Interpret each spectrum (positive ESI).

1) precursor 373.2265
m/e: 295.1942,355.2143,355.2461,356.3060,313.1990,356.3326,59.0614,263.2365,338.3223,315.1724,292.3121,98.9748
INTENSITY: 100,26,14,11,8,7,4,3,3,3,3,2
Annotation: Ranked ion formulas (unconfirmed): C18H34N2O4P+ (50% of fragment height). Neutral losses: H2O to 355.2143. tR 136 s.

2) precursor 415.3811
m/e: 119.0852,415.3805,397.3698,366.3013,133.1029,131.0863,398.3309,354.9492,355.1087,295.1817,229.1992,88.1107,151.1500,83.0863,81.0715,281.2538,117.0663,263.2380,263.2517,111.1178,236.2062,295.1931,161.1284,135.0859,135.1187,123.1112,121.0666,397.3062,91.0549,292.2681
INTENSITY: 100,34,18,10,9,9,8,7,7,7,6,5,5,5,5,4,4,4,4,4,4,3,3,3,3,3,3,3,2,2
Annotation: Tentative composition C25H51O4+. This scan alone may not settle the call. tR 169 s.
Fragment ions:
83.0863 C6H11+
119.0852 C9H11+
131.0863 C10H11+
415.3805 C25H51O4+ (precursor)

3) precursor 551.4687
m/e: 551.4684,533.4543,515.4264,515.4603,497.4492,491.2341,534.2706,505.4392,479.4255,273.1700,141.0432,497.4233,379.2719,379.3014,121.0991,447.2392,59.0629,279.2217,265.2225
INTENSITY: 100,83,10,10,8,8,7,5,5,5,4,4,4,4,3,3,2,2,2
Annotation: Ranked ion formulas (unconfirmed): C35H59N4O+ (41% of fragment height). Neutral losses: H2O to 533.4543. tR 185 s.

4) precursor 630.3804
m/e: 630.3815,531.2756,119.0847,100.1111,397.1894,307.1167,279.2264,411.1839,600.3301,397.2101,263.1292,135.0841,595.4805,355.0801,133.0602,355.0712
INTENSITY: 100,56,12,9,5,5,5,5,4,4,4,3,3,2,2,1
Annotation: Low-mass fragments fit 119.0847 C9H11+, 100.1111 C6H14N+. tR 159 s.

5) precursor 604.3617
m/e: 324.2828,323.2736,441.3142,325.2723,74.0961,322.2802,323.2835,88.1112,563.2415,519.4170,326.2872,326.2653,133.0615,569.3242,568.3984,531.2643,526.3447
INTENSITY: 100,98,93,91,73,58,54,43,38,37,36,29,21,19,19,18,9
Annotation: Neutral losses: H2O + NH3 to 569.3242. Low-mass fragments fit 88.1112 C5H14N+, 74.0961 C4H12N+. tR 169 s.

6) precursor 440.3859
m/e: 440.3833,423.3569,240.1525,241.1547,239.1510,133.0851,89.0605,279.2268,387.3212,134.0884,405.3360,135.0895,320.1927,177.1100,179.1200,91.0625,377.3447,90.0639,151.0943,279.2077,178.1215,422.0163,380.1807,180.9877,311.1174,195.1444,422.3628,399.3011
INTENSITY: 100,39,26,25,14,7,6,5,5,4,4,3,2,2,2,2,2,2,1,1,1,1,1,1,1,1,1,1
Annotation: Neutral losses: NH3 to 423.3569. Low-mass fragments fit 89.0605 C4H9O2+. Often a marker: 89.0605 (polyethylene glycol unit); isomers are possible. tR 128 s.

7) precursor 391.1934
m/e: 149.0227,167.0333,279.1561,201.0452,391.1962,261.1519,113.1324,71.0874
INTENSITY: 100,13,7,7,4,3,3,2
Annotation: Composition C25H28ClN2+; not identified further. Some main peaks are unassigned, so the spectrum may be mixed. tR 177 s.

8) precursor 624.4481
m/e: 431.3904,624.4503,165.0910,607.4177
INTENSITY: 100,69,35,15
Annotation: Ion C35H62NO8+, likely [M+NH4]+ of C35H58O8; structure open. tR 190 s.

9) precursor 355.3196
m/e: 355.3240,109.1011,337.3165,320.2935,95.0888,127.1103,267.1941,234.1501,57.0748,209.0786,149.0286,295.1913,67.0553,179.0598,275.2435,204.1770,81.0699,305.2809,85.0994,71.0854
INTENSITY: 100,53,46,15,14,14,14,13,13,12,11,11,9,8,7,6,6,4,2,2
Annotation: Low-mass fragments fit 109.1011 C8H13+, 81.0699 C6H9+. tR 160 s.

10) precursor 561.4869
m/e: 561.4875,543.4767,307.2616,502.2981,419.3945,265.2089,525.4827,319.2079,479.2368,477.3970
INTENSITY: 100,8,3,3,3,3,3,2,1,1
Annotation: Tentative composition C36H65O4+. This scan alone may not settle the call. tR 174 s.

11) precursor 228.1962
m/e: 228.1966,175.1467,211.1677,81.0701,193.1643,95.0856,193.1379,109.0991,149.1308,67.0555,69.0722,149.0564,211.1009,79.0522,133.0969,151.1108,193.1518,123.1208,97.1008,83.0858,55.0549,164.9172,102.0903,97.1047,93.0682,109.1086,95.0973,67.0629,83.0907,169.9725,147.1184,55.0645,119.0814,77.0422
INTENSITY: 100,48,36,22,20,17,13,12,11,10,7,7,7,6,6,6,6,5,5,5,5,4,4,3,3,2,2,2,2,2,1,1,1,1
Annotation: Composition C13H26NO2+; not identified further. tR 183 s.

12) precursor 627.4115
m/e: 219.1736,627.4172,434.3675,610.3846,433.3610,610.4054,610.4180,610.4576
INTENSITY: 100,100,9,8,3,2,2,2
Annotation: Ranked ion formulas (unconfirmed): C35H55N4O6+ (85% of fragment height). tR 182 s.

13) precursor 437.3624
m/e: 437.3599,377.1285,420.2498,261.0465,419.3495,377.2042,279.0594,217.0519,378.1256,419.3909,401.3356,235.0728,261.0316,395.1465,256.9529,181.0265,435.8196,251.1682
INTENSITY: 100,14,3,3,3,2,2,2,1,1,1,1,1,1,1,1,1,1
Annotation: Tentative composition C25H50NaO4+. Another ion of the same compound would help confirm this. tR 169 s.

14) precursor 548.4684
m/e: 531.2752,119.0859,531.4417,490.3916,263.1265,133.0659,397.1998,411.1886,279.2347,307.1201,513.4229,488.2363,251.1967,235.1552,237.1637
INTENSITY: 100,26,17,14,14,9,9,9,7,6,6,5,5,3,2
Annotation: Neutral losses: NH3 to 531.4417. Low-mass fragments fit 119.0859 C9H11+. tR 184 s.

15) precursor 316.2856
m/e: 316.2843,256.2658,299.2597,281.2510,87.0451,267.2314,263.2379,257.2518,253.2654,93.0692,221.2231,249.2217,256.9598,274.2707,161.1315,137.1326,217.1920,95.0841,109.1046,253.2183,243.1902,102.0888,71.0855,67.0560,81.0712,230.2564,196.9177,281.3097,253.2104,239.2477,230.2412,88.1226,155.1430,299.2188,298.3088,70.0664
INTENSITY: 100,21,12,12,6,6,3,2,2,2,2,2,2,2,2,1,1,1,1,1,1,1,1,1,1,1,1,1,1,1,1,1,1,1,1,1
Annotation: Low-mass fragments fit 93.0692 C7H9+, 71.0855 C5H11+. tR 117 s.

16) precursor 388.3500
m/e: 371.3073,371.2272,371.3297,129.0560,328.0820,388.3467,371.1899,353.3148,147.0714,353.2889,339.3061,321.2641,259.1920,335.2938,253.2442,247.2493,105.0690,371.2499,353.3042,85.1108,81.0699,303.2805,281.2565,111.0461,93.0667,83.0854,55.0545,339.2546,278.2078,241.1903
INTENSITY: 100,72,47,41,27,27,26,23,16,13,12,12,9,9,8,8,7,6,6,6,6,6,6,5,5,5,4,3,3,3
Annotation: Low-mass fragments fit 105.0690 C8H9+, 81.0699 C6H9+. tR 120 s.

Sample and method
Sample origin: Homo sapiens
Sample metadata: material: plasma; neuropathy: Neuropathy; method: reversed-phase LC-MS QTOF positive mode; clinical group: Pre-diabetic
Project: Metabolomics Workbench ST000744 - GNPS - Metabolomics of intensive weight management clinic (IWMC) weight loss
Keywords: Metabolomics Workbench, ST000744, MS analysis
